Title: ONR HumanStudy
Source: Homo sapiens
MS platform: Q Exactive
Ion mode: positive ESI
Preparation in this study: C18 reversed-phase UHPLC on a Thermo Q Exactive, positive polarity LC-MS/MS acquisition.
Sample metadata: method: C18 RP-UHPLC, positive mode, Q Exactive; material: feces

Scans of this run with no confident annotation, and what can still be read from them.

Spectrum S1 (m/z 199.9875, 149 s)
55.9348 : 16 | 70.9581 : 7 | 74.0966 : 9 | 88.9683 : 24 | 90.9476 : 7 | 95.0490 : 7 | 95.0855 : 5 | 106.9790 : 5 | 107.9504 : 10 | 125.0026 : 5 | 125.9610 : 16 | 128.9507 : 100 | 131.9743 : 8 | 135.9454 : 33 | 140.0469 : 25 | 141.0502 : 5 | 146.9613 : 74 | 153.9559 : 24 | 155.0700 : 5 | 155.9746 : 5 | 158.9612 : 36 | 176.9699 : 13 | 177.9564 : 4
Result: Likely inorganic or metal-containing ion. Estimated probability 0.80.

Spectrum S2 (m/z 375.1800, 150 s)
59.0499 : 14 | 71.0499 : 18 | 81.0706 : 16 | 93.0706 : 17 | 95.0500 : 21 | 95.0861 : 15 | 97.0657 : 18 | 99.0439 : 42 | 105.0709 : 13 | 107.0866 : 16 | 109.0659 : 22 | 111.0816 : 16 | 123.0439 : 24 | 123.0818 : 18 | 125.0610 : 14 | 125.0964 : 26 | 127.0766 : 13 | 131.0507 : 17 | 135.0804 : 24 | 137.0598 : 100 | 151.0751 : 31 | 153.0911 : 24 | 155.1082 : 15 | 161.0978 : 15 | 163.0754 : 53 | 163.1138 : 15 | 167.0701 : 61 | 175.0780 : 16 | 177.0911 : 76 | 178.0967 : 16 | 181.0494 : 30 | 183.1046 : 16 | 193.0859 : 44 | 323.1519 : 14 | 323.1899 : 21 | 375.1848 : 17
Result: Likely formula C21H26O6 ([M+H]+, ion C21H27O6+). Estimated probability 0.76.
Chance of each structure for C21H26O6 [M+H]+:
Hexahydrocurcumin, COc1cc(CCC(=O)CC(O)CCc2ccc(O)c(OC)c2)ccc1O 0.26
COc1cc(CCC(=O)CC(O)CCc2ccc(O)c(CO)c2)ccc1O 0.04
not listed 0.70
Peaks:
323.1519 = C17H23O6+ loss of C4H4
193.0859 = C11H13O3+
181.0494 = C9H9O4+
177.0911 = C11H13O2+
167.0701 = C9H11O3+
163.0754 = C10H11O2+
155.1082 = C9H15O2+
153.0911 = C9H13O2+
151.0751 = C9H11O2+
137.0598 = C8H9O2+
135.0804 = C9H11O+
131.0507 = C9H7O+
127.0766 = C7H11O2+
125.0610 = C7H9O2+
123.0439 = C7H7O2+
111.0816 = C7H11O+
109.0659 = C7H9O+
107.0866 = C8H11+
105.0709 = C8H9+
99.0439 = C5H7O2+
97.0657 = C6H9O+
95.0861 = C7H11+
95.0500 = C6H7O+
93.0706 = C7H9+
81.0706 = C6H9+
71.0499 = C4H7O+
59.0499 = C3H7O+

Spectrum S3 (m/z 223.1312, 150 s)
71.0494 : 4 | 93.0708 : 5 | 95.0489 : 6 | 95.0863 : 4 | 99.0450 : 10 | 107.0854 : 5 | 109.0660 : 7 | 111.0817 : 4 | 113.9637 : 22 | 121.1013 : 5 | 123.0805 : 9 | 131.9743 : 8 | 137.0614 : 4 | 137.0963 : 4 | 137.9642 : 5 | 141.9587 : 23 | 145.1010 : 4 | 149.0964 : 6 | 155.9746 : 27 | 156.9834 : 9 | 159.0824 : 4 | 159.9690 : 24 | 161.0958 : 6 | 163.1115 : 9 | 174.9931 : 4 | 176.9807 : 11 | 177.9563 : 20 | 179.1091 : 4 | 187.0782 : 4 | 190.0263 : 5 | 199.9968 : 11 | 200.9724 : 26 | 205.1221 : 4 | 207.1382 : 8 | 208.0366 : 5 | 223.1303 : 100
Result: Likely inorganic or metal-containing ion. A better scan would help confirm this. Estimated probability 0.78.

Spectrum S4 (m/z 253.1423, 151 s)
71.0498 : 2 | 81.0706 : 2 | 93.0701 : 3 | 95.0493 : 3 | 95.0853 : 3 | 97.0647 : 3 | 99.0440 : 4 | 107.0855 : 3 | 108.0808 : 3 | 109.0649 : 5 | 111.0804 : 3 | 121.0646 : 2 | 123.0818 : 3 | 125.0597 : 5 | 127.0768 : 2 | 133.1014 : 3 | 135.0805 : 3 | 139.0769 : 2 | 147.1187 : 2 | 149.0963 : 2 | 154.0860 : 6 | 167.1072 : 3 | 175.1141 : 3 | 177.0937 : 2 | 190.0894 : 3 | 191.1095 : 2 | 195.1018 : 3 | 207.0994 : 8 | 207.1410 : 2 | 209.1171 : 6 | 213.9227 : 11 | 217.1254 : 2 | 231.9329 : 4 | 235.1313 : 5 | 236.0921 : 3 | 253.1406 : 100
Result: Tentative composition C14H21O4+. Estimated probability 0.81.
Peaks:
253.1406 = C14H21O4+ (precursor)
235.1313 = C14H19O3+ loss of H2O
209.1171 = C12H17O3+ loss of C2H4O
207.0994 = C12H15O3+ loss of C2H6O
195.1018 = C11H15O3+ loss of C3H6O
167.1072 = C10H15O2+ loss of C4H6O2
149.0963 = C10H13O+
139.0769 = C8H11O2+
135.0805 = C9H11O+
133.1014 = C10H13+
127.0768 = C7H11O2+
125.0597 = C7H9O2+
121.0646 = C8H9O+
111.0804 = C7H11O+
109.0649 = C7H9O+
107.0855 = C8H11+
99.0440 = C5H7O2+
97.0647 = C6H9O+
95.0853 = C7H11+
95.0493 = C6H7O+
93.0701 = C7H9+
81.0706 = C6H9+
71.0498 = C4H7O+

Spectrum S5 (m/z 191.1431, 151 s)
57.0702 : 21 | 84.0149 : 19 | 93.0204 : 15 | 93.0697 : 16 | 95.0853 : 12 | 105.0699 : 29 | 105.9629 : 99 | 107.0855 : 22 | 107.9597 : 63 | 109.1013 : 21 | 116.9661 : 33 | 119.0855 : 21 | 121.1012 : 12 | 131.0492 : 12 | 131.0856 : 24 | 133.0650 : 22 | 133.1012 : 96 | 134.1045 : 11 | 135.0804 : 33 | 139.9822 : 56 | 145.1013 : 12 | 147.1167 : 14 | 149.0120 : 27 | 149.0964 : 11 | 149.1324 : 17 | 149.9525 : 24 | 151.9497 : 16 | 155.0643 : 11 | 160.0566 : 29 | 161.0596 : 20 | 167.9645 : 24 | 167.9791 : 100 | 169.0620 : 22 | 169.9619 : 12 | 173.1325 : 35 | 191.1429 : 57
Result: Composition C13H19O+; not identified further. A better scan would help confirm this. Much of the strong signal is not assigned to this ion.

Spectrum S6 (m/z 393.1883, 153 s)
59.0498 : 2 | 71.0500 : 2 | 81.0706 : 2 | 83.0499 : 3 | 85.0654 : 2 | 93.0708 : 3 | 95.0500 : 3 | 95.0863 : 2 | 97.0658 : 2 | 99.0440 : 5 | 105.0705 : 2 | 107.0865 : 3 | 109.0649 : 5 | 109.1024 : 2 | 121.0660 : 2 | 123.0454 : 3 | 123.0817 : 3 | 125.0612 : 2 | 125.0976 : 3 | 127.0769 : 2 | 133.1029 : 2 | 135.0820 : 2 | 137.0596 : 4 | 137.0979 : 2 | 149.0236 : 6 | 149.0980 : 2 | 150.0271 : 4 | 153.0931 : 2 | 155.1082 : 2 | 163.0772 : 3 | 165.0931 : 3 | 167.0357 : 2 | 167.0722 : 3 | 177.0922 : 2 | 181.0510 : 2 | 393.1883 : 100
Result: Tentative composition C21H29O7+. This ion alone may not settle the call. Estimated probability 0.73.
Peaks:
393.1883 = C21H29O7+ (precursor)
181.0510 = C9H9O4+
177.0922 = C11H13O2+
155.1082 = C9H15O2+
149.0236 = C8H5O3+
137.0596 = C8H9O2+
135.0820 = C9H11O+
127.0769 = C7H11O2+
125.0612 = C7H9O2+
123.0454 = C7H7O2+
121.0660 = C8H9O+
109.1024 = C8H13+
109.0649 = C7H9O+
107.0865 = C8H11+
105.0705 = C8H9+
99.0440 = C5H7O2+
97.0658 = C6H9O+
95.0863 = C7H11+
95.0500 = C6H7O+
93.0708 = C7H9+
85.0654 = C5H9O+
83.0499 = C5H7O+
81.0706 = C6H9+
71.0500 = C4H7O+
59.0498 = C3H7O+

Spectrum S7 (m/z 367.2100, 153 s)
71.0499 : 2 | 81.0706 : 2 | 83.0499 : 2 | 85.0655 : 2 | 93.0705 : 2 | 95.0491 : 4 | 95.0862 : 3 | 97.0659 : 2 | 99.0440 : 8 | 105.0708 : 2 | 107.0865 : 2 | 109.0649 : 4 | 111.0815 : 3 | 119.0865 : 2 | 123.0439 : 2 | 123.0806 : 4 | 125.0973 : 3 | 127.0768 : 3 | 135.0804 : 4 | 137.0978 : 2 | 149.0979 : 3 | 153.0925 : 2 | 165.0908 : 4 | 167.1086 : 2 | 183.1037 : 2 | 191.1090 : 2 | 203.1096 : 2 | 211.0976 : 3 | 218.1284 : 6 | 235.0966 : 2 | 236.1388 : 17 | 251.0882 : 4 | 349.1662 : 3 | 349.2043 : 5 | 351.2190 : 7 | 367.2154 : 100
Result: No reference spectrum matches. Candidate ion formulas, none certain: C20H31O6+, score 0.58. If right, neutral C20H30O6, [M+H]+. Assuming C20H31O6+: assigned ions: 349.2043 C20H29O5+, 235.0966 C13H15O4+, 211.0976 C11H15O4+, 165.0908 C10H13O2+, 153.0925 C9H13O2+, 135.0804 C9H11O+, 127.0768 C7H11O2+, 123.0439 C7H7O2+, 119.0865 C9H11+, 111.0815 C7H11O+, 109.0649 C7H9O+, 107.0865 C8H11+, 105.0708 C8H9+, 99.0440 C5H7O2+, 97.0659 C6H9O+, 95.0862 C7H11+, 95.0491 C6H7O+, 93.0705 C7H9+, 85.0655 C5H9O+, 83.0499 C5H7O+, 81.0706 C6H9+, 71.0499 C4H7O+.

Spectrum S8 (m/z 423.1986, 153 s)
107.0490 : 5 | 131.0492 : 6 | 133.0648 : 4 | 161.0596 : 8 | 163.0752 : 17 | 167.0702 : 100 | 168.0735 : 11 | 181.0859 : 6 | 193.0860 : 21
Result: [M+H]+ of C22H30O8; best candidate, uncertain: 5,5'-Dimethoxysecoisolariciresinol, COc1cc(CC(CO)C(CO)Cc2cc(OC)c(O)c(OC)c2)cc(OC)c1O. Likely class: Dibenzylbutane lignans. Estimated probability 0.56.
Chance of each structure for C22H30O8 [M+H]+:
5,5'-Dimethoxysecoisolariciresinol, COc1cc(CC(CO)C(CO)Cc2cc(OC)c(O)c(OC)c2)cc(OC)c1O 0.56
COc1cc(CC(O)C(O)CC(O)CCc2cc(OC)c(O)c(OC)c2)ccc1O 0.04
not listed 0.40
Peaks:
193.0860 = C11H13O3+
181.0859 = C10H13O3+
167.0702 = C9H11O3+
163.0752 = C10H11O2+
161.0596 = C10H9O2+
133.0648 = C9H9O+
131.0492 = C9H7O+
107.0490 = C7H7O+

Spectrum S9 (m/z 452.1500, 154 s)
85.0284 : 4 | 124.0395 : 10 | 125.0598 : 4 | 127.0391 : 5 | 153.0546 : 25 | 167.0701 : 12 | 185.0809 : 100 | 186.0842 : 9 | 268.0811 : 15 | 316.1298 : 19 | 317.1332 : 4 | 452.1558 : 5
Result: Likely formula C21H25NO10 ([M+H]+, ion C21H26NO10+). A better scan would help confirm this. Estimated probability 0.73.
Chance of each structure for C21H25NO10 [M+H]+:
COc1cc(OC2OC(COC(=O)c3cccnc3)C(O)C(O)C2O)cc(OC)c1OC (in silico) 0.16
not listed 0.84
Peaks:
452.1558 = C21H26NO10+ (precursor)
268.0811 = C12H14NO6+
185.0809 = C9H13O4+
167.0701 = C9H11O3+
153.0546 = C8H9O3+
127.0391 = C6H7O3+
125.0598 = C7H9O2+
124.0395 = C6H6NO2+
85.0284 = C4H5O2+

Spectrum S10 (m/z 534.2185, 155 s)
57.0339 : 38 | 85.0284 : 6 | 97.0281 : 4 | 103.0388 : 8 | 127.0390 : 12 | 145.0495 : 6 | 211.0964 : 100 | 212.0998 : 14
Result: Likely formula C23H32O13 ([M+NH4]+, ion C23H36NO13+). Estimated probability 0.89.
Peaks:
211.0964 = C11H15O4+
145.0495 = C6H9O4+
127.0390 = C6H7O3+
103.0388 = C4H7O3+
97.0281 = C5H5O2+
85.0284 = C4H5O2+
57.0339 = C3H5O+

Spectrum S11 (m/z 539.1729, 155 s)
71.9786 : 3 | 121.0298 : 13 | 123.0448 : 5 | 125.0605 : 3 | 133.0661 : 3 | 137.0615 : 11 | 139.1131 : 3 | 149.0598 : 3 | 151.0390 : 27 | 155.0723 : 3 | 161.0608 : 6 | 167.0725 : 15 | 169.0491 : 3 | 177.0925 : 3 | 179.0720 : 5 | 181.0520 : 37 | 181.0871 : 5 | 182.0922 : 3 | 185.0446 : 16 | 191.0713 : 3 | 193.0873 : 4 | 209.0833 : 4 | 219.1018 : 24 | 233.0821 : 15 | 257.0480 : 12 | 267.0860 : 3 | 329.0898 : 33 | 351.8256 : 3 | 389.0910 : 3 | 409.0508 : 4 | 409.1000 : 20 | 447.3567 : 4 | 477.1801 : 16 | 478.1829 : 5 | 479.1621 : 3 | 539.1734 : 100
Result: Composition C23H32NaO13+; not identified further. Estimated probability 0.96.
Peaks:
539.1734 = C23H32NaO13+ (precursor)
409.1000 = C15H21O13+
329.0898 = C14H17O9+
257.0480 = C7H13O10+
233.0821 = C13H13O4+
219.1018 = C13H15O3+
193.0873 = C11H13O3+
191.0713 = C11H11O3+
185.0446 = C8H9O5+
181.0871 = C10H13O3+
179.0720 = C10H11O3+
177.0925 = C11H13O2+
169.0491 = C8H9O4+
161.0608 = C10H9O2+
151.0390 = C8H7O3+
149.0598 = C9H9O2+
139.1131 = C9H15O+
133.0661 = C9H9O+
125.0605 = C7H9O2+
123.0448 = C7H7O2+
121.0298 = C7H5O2+

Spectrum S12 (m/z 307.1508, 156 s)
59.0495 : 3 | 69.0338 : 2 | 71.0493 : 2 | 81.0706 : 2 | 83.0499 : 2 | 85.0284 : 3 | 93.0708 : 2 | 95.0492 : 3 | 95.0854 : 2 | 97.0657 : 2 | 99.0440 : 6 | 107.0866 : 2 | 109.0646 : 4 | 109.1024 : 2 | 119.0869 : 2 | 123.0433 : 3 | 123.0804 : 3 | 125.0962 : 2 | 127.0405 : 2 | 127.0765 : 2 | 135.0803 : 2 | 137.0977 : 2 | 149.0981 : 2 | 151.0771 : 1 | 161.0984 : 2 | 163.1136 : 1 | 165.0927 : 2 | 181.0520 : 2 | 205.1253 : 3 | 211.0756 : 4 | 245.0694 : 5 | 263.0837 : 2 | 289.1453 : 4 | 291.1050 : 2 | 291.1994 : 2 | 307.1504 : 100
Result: Likely formula C15H24O5 ([M+Na]+, ion C15H24NaO5+). Estimated probability 0.74.
Peaks:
307.1504 = C15H24NaO5+ (precursor)
165.0927 = C10H13O2+
135.0803 = C9H11O+
127.0765 = C7H11O2+
127.0405 = C6H7O3+
119.0869 = C9H11+
109.1024 = C8H13+
109.0646 = C7H9O+
107.0866 = C8H11+
99.0440 = C5H7O2+
97.0657 = C6H9O+
95.0854 = C7H11+
95.0492 = C6H7O+
93.0708 = C7H9+
85.0284 = C4H5O2+
83.0499 = C5H7O+
81.0706 = C6H9+
71.0493 = C4H7O+
69.0338 = C4H5O+
59.0495 = C3H7O+

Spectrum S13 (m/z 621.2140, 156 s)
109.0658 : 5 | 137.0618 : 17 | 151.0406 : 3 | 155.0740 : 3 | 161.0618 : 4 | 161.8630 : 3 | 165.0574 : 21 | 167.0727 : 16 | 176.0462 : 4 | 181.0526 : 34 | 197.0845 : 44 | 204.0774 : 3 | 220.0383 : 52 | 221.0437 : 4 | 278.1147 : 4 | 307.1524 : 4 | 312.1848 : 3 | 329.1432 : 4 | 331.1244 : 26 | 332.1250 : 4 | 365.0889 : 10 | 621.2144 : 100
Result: Likely formula C28H38O14 ([M+Na]+, ion C28H38NaO14+).

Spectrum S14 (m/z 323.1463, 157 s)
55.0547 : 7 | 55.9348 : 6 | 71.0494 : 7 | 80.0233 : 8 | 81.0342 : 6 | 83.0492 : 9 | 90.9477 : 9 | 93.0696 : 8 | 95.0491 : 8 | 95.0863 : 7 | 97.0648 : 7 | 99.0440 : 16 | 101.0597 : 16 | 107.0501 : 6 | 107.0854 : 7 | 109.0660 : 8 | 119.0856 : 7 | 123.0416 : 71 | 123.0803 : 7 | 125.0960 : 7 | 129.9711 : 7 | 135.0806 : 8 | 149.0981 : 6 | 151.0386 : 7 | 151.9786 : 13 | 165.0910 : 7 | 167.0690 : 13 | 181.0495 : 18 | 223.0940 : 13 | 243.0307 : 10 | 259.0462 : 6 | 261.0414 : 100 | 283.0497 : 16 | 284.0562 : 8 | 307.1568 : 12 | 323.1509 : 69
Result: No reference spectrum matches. Formula: undetermined. By mass alone: 95.0863 C7H11+, 55.0547 C4H7+.

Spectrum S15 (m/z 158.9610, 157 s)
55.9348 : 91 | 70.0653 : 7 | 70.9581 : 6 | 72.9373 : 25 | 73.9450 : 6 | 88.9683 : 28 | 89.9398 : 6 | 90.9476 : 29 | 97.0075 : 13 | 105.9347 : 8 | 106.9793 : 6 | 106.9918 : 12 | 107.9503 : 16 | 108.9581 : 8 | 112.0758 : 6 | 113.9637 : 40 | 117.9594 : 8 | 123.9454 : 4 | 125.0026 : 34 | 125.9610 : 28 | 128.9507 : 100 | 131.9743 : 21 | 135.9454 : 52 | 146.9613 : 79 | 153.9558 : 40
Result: Likely inorganic or metal-containing ion. Estimated probability 0.80.
